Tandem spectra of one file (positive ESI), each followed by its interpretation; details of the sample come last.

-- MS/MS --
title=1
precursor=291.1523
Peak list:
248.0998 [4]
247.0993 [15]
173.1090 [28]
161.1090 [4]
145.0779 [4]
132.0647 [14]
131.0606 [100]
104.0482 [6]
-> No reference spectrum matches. Ranked ion formulas (unconfirmed): C12H23N2O6+, score 0.15. RT 251 s.

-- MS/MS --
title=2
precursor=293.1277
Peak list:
291.1712 [13]
278.1362 [11]
275.1284 [12]
274.0781 [8]
250.1240 [11] <C17H16NO+>
248.1035 [46]
247.0990 [100]
236.1026 [15]
235.0931 [30]
220.0836 [11]
193.0864 [18]
157.0760 [12] <C10H9N2+>
150.9637 [10]
133.0716 [11]
132.0629 [8]
131.0604 [33]
129.0454 [10] <C8H5N2+>
119.0593 [25] <C7H7N2+>
-> Likely formula C18H16N2O2 ([M+H]+, ion C18H17N2O2+). This scan alone may not settle the call. RT 254 s.

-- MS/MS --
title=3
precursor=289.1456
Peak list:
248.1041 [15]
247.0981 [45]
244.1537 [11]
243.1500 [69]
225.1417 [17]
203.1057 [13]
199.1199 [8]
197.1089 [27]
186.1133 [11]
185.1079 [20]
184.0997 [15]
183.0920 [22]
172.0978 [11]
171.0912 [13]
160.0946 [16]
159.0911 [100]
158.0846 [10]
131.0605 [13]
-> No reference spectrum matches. Formula: undetermined. Losses from the precursor: C3H6 to 247.0981. RT 264 s.

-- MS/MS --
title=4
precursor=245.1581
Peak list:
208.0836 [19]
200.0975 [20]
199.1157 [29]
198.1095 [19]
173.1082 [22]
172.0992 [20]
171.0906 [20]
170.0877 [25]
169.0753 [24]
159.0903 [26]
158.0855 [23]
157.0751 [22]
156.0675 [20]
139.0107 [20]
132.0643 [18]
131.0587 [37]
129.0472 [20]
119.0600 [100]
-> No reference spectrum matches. Formula: undetermined. Losses from the precursor: C2H6O to 199.1157. RT 265 s.

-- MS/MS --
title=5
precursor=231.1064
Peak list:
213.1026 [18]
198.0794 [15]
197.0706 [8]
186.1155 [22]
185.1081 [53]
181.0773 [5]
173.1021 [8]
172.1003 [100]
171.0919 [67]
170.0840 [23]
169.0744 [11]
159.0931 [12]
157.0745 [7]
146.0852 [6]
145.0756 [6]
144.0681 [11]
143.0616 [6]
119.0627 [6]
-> Probably not a sample metabolite as such: calcium adduct ion, CaC13H19O+. RT 270 s.

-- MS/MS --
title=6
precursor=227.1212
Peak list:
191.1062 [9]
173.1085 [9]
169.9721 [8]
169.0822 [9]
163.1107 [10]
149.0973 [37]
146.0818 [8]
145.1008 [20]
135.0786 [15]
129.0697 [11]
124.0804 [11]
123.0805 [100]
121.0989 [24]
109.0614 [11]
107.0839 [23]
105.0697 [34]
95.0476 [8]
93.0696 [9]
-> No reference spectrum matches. Ranked ion formulas (unconfirmed): C11H19N2OS+, score 0.12. RT 282 s.

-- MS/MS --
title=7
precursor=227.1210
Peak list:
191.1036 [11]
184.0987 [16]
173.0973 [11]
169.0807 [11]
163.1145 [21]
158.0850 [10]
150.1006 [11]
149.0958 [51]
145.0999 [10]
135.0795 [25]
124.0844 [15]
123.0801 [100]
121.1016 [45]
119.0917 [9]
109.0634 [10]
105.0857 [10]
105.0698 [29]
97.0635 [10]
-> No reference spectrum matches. Ranked ion formulas (unconfirmed): C11H19N2OS+, score 0.44. RT 289 s.

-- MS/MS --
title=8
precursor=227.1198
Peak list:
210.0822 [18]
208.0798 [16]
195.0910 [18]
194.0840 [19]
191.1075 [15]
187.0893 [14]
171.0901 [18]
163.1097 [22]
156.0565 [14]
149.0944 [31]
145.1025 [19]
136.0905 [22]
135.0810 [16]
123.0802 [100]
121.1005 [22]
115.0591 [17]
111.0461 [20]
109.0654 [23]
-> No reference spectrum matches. Ranked ion formulas (unconfirmed): C12H20O2P+, score 0.19; C11H19N2OS+, score 0.09. RT 296 s.

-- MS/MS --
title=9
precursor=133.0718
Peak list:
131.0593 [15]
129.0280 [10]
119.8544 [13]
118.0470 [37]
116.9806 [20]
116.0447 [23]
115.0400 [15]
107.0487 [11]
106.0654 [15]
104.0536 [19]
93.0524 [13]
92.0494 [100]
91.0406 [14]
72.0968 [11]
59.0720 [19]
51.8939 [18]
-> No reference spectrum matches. Formula: undetermined. Losses from the precursor: NH3 to 116.0447, C2H2O3 to 59.0720. RT 306 s.

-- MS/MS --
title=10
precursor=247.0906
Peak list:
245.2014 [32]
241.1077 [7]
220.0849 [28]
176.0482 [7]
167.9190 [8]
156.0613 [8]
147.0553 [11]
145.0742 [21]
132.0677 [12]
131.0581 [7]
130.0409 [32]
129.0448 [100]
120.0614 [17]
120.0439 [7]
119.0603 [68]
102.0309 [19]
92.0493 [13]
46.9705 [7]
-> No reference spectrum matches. Ranked ion formulas (unconfirmed): C13H15N2OS+, score 0.12. RT 310 s.

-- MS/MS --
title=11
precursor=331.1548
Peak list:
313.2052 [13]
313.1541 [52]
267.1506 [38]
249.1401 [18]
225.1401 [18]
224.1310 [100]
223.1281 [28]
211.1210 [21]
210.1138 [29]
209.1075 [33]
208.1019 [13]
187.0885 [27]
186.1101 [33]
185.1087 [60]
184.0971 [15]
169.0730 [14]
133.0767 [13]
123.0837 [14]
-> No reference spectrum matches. Formula: undetermined. RT 318 s.

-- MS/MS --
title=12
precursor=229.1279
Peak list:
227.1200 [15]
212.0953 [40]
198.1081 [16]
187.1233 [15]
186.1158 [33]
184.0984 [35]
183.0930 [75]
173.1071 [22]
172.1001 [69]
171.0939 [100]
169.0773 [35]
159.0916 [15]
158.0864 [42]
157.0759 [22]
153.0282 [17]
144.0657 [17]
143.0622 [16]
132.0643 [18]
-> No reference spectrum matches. Formula: undetermined. RT 323 s.

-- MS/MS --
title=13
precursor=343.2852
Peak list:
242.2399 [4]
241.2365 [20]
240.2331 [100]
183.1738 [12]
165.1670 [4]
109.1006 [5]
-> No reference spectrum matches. Ranked ion formulas (unconfirmed): C21H35N4+, score 0.09. RT 339 s.

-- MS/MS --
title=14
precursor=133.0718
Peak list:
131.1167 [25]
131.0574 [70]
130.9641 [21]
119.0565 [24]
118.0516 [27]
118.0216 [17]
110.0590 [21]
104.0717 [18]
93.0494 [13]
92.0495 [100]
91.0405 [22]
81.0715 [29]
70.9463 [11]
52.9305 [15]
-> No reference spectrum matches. Formula: undetermined. RT 368 s.

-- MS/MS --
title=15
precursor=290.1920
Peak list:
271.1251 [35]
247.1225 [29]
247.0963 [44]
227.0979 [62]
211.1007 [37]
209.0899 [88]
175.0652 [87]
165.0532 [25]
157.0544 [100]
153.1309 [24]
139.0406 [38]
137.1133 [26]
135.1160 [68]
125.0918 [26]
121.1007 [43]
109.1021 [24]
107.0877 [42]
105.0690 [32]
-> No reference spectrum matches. Formula: undetermined. Small ions: 109.1021 C8H13+. RT 379 s.

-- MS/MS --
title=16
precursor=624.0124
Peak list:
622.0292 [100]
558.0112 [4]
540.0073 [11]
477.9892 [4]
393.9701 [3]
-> Reads as inorganic or metal-containing ion. This scan alone may not settle the call. RT 399 s.

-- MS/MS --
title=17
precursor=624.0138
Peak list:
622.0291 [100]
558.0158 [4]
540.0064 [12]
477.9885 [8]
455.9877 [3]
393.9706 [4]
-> Reads as inorganic or metal-containing ion. RT 405 s.

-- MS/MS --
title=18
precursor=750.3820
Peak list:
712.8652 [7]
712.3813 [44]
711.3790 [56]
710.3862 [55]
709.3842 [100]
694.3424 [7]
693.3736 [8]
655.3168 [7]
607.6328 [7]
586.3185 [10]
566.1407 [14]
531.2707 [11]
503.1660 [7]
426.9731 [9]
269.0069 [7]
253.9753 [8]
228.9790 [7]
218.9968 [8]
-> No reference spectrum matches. Ranked ion formulas (unconfirmed): C42H56NO11+, score 0.17. RT 563 s.

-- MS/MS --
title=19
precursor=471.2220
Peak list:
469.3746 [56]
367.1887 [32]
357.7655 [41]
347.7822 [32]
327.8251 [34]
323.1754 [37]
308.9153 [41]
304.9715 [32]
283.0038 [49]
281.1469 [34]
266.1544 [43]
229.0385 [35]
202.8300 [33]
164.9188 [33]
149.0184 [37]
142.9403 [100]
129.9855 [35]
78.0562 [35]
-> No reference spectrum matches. Formula: undetermined. Small ions: 78.0562 C2H8NO2+. RT 597 s.

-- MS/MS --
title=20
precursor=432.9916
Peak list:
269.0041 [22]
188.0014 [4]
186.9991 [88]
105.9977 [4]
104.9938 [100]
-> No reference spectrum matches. Ranked ion formulas (unconfirmed): C16H11NaO11P+, score 0.17. RT 637 s.

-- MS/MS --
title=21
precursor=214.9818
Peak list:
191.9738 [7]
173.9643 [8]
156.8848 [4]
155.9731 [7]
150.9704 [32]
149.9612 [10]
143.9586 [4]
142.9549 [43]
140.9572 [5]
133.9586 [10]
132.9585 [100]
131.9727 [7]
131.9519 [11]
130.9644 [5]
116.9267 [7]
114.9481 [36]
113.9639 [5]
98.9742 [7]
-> Reads as inorganic or metal-containing ion. RT 652 s.

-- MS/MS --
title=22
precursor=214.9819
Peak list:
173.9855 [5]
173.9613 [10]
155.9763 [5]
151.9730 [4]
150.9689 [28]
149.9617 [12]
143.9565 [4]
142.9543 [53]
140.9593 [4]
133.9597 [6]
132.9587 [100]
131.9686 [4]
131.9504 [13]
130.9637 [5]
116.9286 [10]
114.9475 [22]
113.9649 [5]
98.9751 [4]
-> Reads as inorganic or metal-containing ion. RT 654 s.

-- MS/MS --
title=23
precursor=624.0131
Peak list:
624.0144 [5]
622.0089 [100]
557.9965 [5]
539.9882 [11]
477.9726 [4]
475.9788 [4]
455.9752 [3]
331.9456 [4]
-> Reads as inorganic or metal-containing ion. RT 662 s.

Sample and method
Acquired on: impact
Run details: method: injection 10 uL; material: sea spray aerosol; extract: aerosol headspace collection
Data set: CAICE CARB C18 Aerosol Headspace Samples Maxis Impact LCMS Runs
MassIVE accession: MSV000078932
